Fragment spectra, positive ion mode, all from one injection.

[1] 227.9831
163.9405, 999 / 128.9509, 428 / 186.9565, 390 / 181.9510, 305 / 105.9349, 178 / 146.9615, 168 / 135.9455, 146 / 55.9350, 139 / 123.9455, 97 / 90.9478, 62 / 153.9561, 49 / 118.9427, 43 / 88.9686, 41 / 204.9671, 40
Reads as inorganic or metal-containing ion. (p = 0.80). tR 13.1 min.

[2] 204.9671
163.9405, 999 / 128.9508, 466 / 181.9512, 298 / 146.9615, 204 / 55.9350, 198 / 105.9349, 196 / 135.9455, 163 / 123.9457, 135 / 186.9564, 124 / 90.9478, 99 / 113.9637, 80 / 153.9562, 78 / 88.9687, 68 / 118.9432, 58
Reads as inorganic or metal-containing ion. (p = 0.80). tR 13.4 min.

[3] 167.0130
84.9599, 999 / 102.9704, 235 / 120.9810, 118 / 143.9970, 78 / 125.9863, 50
Reads as inorganic or metal-containing ion. (p = 0.80). tR 13.0 min.

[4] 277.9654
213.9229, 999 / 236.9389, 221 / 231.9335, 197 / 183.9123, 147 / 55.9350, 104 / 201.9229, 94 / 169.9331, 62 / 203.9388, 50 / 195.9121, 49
Reads as inorganic or metal-containing ion. (p = 0.80). tR 13.1 min.

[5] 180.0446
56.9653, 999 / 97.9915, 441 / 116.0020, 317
Probably not a sample metabolite as such: calcium adduct ion, CaC6H10N3O+. (p = 0.94). tR 13.0 min.

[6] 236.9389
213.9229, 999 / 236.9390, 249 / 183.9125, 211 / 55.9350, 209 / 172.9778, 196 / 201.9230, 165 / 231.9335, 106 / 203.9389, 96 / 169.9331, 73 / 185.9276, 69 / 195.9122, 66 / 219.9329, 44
Reads as inorganic or metal-containing ion. (p = 0.80). tR 13.1 min.

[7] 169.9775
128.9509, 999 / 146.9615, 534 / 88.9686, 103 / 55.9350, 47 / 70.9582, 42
Reads as inorganic or metal-containing ion. (p = 0.80). tR 13.3 min.

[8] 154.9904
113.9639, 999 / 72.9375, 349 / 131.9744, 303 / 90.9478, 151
Reads as inorganic or metal-containing ion. (p = 0.80). tR 13.5 min.

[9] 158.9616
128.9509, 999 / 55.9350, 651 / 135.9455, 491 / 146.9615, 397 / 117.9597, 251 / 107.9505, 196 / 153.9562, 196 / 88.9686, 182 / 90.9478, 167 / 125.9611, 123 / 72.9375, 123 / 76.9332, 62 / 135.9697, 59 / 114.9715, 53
Reads as inorganic or metal-containing ion. (p = 0.80). tR 13.7 min.

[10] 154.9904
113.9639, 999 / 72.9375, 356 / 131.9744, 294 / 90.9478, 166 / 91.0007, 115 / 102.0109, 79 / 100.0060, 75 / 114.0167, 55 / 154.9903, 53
Reads as inorganic or metal-containing ion. (p = 0.80). tR 12.8 min.

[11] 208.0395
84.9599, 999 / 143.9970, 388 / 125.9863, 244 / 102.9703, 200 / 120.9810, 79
Probably not a sample metabolite as such: calcium adduct ion, CaC7H10N3O2+. (p = 0.80). tR 12.9 min.

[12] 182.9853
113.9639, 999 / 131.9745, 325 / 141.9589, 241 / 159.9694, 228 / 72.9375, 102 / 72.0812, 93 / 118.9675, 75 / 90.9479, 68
Reads as inorganic or metal-containing ion. (p = 0.80). tR 13.4 min.

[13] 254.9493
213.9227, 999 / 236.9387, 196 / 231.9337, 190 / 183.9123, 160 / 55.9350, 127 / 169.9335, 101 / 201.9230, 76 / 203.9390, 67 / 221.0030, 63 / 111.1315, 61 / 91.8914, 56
Reads as inorganic or metal-containing ion. (p = 0.80). tR 13.0 min.

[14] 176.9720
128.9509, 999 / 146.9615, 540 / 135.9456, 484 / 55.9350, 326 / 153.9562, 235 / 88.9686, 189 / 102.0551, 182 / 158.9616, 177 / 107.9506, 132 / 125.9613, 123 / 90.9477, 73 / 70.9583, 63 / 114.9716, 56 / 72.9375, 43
Reads as inorganic or metal-containing ion. (p = 0.80). tR 13.3 min.

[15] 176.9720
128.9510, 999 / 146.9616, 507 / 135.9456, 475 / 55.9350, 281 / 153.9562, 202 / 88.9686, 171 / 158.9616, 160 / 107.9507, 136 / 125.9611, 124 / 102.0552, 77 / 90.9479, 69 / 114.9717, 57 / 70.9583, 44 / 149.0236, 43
Reads as inorganic or metal-containing ion. (p = 0.80). tR 13.6 min.

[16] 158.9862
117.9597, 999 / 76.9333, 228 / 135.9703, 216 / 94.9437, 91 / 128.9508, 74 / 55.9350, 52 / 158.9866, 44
Reads as inorganic or metal-containing ion. (p = 0.80). tR 12.8 min.

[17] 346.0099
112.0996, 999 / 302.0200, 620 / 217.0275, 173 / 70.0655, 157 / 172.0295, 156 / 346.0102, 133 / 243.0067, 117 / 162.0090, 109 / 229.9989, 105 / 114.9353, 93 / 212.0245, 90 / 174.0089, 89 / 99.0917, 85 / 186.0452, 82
Mass differences fit CO2 to 302.0200. Fragments with one fitting formula: 99.0917 C5H11N2+, 70.0655 C4H8N+. Possible markers: 70.0655 (proline immonium). tR 13.0 min.

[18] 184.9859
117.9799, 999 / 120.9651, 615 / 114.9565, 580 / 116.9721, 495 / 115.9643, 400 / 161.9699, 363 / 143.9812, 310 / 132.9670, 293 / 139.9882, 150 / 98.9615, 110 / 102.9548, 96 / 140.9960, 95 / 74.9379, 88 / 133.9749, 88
Reads as inorganic or metal-containing ion. (p = 0.80). tR 12.8 min.

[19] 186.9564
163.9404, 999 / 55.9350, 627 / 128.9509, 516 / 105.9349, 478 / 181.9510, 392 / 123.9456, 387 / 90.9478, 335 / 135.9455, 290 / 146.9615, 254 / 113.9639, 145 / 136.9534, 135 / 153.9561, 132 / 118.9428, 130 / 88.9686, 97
Reads as inorganic or metal-containing ion. (p = 0.80). tR 13.4 min.

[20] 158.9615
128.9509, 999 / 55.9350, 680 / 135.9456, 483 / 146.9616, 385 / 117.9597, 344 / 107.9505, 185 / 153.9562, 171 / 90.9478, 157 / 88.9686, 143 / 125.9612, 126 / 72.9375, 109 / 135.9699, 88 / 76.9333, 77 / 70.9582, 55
Reads as inorganic or metal-containing ion. (p = 0.80). tR 13.2 min.

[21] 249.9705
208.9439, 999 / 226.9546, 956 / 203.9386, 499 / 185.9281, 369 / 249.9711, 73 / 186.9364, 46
Reads as inorganic or metal-containing ion. (p = 0.80). tR 13.0 min.

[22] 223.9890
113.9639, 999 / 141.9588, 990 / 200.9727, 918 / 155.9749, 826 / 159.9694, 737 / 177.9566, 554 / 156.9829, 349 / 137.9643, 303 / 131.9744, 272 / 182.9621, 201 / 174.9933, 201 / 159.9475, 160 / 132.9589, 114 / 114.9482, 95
Reads as inorganic or metal-containing ion. (p = 0.80). tR 12.9 min.

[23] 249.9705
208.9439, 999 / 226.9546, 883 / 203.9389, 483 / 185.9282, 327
Reads as inorganic or metal-containing ion. (p = 0.80). tR 13.5 min.

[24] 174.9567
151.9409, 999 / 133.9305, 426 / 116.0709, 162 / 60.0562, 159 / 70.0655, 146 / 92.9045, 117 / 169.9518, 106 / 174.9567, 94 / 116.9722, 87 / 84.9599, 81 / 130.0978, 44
Reads as inorganic or metal-containing ion. (p = 0.80). tR 12.8 min.

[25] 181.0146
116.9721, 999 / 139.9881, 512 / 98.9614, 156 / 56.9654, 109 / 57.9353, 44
Reads as inorganic or metal-containing ion. (p = 0.80). tR 12.9 min.

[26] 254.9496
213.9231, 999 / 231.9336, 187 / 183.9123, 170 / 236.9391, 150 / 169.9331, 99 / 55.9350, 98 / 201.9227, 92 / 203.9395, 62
Reads as inorganic or metal-containing ion. (p = 0.80). tR 13.6 min.

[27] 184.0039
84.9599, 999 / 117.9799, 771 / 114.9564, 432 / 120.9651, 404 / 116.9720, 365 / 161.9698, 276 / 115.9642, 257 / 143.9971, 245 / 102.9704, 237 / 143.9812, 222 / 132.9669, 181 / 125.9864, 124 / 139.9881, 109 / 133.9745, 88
Reads as inorganic or metal-containing ion. (p = 0.65). tR 12.9 min.

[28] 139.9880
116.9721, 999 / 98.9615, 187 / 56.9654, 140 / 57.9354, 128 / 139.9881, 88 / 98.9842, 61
Reads as inorganic or metal-containing ion. (p = 0.80). tR 12.9 min.

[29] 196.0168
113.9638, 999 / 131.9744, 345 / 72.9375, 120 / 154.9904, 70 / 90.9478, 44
Reads as inorganic or metal-containing ion. (p = 0.80). tR 12.8 min.

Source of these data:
Sample origin: Mus musculus
Acquired on: Q Exactive
Extract: methanol-water (1:1), C18 fractions
Material: primary neuronal culture
Method: Q Exactive, C18 reverse phase, ESI positive, data-dependent MS/MS
Data set: Mice neuronal culture C18-collected fractions
